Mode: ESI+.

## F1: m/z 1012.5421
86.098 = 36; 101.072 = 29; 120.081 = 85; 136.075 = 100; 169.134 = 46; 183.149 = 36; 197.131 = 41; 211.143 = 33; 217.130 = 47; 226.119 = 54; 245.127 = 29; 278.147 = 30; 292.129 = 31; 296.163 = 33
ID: Low-mass fragments fit 169.134 C9H17N2O+, 120.081 C8H10N+. No confident formula. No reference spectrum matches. It comes off at 314 s.

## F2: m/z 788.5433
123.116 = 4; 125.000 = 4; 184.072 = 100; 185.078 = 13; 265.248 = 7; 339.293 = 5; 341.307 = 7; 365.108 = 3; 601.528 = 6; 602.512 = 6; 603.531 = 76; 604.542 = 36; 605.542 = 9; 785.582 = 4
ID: Ion formula C42H79NO10P+; adduct and structure open. It comes off at 511 s.

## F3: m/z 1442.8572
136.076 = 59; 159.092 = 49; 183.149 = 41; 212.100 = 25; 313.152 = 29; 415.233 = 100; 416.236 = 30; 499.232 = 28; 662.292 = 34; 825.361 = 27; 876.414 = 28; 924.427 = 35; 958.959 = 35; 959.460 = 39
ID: Low-mass fragments fit 159.092 C10H11N2+, 136.076 C8H10NO+. No confident formula. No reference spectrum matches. It comes off at 314 s.

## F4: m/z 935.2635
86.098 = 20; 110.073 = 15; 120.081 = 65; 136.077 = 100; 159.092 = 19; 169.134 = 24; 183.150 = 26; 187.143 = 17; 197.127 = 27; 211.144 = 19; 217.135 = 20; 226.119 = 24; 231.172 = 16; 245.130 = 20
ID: Low-mass fragments fit 169.134 C9H17N2O+, 159.092 C10H11N2+, 120.081 C8H10N+. No confident formula. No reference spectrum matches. It comes off at 313 s.

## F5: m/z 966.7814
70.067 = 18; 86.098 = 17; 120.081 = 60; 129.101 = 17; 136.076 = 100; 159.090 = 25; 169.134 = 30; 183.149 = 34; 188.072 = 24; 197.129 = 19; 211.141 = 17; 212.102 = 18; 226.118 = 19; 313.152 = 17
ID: Low-mass fragments fit 169.134 C9H17N2O+, 136.076 C8H10NO+, 120.081 C8H10N+. No confident formula. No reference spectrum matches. It comes off at 315 s.

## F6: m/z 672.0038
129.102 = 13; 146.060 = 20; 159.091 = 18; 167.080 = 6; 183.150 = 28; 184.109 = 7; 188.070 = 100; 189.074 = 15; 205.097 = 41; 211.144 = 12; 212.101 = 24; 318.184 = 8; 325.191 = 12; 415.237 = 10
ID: Low-mass fragments fit 129.102 C6H13N2O+. No confident formula. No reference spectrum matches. It comes off at 263 s.

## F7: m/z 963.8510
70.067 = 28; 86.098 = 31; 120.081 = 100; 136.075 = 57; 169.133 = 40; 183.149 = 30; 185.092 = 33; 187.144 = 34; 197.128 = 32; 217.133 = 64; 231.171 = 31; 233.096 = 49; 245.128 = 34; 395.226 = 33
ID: Low-mass fragments fit 120.081 C8H10N+. No confident formula. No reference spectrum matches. It comes off at 326 s.

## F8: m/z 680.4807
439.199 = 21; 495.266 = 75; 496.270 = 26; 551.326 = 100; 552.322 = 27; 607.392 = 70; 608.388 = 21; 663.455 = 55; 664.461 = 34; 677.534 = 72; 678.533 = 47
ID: Best ion formula, uncertain: C42H67NO4P+. It comes off at 706 s.

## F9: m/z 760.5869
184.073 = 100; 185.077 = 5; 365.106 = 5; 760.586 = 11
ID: Likely formula C42H82NO8P ([M+H]+, ion C42H83NO8P+). Confidence 0.78. It comes off at 663 s.
Fragment ions: 184.073 C5H15NO4P+ | 760.586 C42H83NO8P+ (precursor)

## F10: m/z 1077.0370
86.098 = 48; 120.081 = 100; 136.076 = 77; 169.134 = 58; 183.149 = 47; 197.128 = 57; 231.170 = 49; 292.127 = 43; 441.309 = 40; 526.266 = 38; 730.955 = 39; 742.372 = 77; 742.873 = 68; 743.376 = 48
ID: Low-mass fragments fit 169.134 C9H17N2O+, 136.076 C8H10NO+, 120.081 C8H10N+. No confident formula. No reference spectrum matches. It comes off at 320 s.

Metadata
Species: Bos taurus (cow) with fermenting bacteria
Acquired on: maXis
Extract: ethanol-water (19:1)
Method: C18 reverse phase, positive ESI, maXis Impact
Material: milk with yogurt culture
Brand: homemade (Horizon milk + Oikos yogurt)
Study: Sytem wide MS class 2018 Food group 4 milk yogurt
